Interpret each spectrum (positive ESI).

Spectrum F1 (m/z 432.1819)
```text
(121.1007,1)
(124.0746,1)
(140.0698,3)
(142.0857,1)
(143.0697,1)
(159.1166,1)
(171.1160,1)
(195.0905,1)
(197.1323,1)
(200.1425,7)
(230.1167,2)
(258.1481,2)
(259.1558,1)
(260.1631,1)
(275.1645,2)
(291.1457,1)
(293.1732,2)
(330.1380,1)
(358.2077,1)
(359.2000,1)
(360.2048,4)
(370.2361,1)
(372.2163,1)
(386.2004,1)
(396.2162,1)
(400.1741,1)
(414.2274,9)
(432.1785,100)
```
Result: Fragments with one fitting formula: 171.1160 C13H15+, 143.0697 C7H11O3+, 142.0857 C7H12NO2+, 140.0698 C7H10NO2+, 124.0746 C7H10NO+, 121.1007 C9H13+. tR 6.9 min.

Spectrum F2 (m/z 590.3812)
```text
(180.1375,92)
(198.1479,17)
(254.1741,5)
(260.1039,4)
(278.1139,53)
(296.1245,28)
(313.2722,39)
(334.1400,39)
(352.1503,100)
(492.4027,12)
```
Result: Ranked ion formulas (unconfirmed): C30H57NO8P+ (100% of fragment height). If right, neutral C30H56NO8P, [M+H]+. If C30H57NO8P+: fragments: 492.4027 C30H54NO4+, 352.1503 C14H27NO7P+, 334.1400 C14H25NO6P+, 313.2722 C19H37O3+, 296.1245 C11H23NO6P+, 278.1139 C11H21NO5P+, 260.1039 C11H19NO4P+, 254.1741 C14H24NO3+, 198.1479 C11H20NO2+, 180.1375 C11H18NO+. Mass differences fit H3PO4 to 492.4027. tR 10.5 min.

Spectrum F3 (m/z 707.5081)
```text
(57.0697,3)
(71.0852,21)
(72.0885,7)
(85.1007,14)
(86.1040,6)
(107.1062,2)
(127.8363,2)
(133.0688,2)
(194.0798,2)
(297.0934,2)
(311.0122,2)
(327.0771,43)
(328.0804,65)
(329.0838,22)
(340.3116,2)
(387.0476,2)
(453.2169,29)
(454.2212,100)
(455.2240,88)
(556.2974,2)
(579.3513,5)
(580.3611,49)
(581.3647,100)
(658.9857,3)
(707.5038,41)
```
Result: Fragments with one fitting formula: 85.1007 C6H13+, 71.0852 C5H11+. tR 13.5 min.

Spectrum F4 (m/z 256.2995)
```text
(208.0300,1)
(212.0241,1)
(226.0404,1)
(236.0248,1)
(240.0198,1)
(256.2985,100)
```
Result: Tentative composition C17H38N+. tR 9.2 min.

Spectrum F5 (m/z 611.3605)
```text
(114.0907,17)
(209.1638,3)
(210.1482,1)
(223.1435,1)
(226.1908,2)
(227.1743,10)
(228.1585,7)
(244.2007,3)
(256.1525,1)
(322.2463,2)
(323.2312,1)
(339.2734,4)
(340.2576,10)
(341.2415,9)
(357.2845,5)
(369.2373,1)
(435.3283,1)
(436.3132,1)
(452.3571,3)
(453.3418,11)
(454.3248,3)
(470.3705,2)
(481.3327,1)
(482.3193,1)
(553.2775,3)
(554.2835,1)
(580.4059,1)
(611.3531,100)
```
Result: Fragments with one fitting formula: 114.0907 C6H12NO+. tR 4.7 min.

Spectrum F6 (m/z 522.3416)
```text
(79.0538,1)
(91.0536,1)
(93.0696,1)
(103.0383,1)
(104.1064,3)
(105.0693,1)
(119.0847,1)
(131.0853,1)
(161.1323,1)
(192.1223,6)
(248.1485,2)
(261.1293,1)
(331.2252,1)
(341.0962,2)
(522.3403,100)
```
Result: Ranked ion formulas (unconfirmed): C29H48NO7+ (81% of fragment height). If C29H48NO7+: peaks explained: 331.2252 C21H31O3+, 248.1485 C11H22NO5+, 192.1223 C8H18NO4+, 161.1323 C12H17+, 131.0853 C10H11+, 119.0847 C9H11+, 105.0693 C8H9+, 104.1064 C5H14NO+, 103.0383 C4H7O3+, 93.0696 C7H9+, 91.0536 C7H7+, 79.0538 C6H7+. tR 8.6 min.

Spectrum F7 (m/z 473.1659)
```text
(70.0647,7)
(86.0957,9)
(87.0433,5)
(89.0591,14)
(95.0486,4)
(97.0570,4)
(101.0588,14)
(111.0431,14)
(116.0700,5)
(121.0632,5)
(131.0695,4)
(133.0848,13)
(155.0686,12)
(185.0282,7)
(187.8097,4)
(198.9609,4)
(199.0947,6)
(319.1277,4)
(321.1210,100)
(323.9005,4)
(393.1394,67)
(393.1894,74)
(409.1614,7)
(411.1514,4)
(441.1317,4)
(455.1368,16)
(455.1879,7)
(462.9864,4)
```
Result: Ranked ion formulas (unconfirmed): C22H25N4O8+ (84% of fragment height). Fragments with one fitting formula: 111.0431 C6H7O2+, 101.0588 C5H9O2+, 89.0591 C4H9O2+, 86.0957 C5H12N+, 70.0647 C4H8N+. tR 2.9 min.

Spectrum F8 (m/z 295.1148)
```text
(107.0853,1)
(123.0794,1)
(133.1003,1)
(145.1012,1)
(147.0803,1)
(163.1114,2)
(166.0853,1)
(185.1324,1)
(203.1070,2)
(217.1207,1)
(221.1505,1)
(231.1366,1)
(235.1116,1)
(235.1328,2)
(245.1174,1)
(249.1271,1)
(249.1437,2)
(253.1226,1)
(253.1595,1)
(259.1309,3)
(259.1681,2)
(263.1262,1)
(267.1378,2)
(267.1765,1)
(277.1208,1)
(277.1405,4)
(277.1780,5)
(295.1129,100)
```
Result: Tentative composition C13H20NaO6+. This ion alone may not settle the call. tR 7.0 min.

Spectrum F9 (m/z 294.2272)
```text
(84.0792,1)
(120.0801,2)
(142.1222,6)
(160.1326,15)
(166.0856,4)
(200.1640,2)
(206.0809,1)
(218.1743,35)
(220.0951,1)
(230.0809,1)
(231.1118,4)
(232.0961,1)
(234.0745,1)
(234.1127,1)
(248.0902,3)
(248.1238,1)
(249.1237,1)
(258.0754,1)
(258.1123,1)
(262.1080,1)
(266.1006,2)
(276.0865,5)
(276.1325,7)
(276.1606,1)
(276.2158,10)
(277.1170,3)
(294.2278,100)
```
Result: Likely formula C14H31NO5 ([M+H]+, ion C14H32NO5+). This scan alone may not settle the call. Confidence 0.92. tR 2.0 min.
Chance of each structure for C14H31NO5 [M+H]+: 0.17 CC(O)COCCN(CC(C)O)CC(C)OCC(C)O | 0.83 something else
Assigned peaks: 294.2278: C14H32NO5+ precursor | 276.2158: C14H30NO4+ | 218.1743: C11H24NO3+ | 200.1640: C11H22NO2+ | 160.1326: C8H18NO2+ | 142.1222: C8H16NO+ | 120.0801: C8H10N+

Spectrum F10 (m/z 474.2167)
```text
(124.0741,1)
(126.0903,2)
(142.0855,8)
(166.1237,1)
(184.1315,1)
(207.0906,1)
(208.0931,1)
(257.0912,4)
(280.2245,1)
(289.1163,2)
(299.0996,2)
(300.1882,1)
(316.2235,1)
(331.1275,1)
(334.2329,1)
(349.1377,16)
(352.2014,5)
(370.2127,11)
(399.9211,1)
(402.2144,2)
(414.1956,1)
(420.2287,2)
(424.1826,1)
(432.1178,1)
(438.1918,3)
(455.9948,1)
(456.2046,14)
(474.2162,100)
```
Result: Mass differences fit H2O to 456.2046. Fragments with one fitting formula: 142.0855 C7H12NO2+, 126.0903 C7H12NO+. tR 6.4 min.

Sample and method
Source given for the study: environmental samples
Mass spectrometer: LTQ Orbitrap Elite
Preparation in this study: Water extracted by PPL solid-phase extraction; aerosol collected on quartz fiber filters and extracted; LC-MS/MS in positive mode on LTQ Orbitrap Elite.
Sample: extract: PPL solid-phase extraction; site: Imperial Beach; method: LC-MS/MS positive mode, LTQ Orbitrap Elite; setting: surf zone; latitude and longitude as deposited: 32.58 N, 117.13 W; material: seawater or river water
Study: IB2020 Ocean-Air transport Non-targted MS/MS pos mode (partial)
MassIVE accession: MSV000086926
